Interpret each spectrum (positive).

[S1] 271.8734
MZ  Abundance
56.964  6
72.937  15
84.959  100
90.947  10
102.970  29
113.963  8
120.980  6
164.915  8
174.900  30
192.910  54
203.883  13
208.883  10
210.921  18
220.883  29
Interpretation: Reads as inorganic or metal-containing ion. Estimated probability 0.80. Elutes at 18.8 min.

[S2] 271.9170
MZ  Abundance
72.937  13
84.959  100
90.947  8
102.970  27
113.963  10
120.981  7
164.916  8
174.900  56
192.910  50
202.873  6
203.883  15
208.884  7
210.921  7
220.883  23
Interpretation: Reads as inorganic or metal-containing ion. Estimated probability 0.80. Elutes at 18.8 min.

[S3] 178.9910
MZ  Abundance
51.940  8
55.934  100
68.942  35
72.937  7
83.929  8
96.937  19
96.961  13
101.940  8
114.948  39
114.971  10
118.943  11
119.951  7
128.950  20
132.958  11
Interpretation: Reads as inorganic or metal-containing ion. Estimated probability 0.80. Elutes at 18.8 min.

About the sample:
Organism: Piper arboreum
Study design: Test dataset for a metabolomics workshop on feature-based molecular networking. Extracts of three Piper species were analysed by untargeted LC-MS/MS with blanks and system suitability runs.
Method: Orbitrap ID-X, LC-MS/MS
Project: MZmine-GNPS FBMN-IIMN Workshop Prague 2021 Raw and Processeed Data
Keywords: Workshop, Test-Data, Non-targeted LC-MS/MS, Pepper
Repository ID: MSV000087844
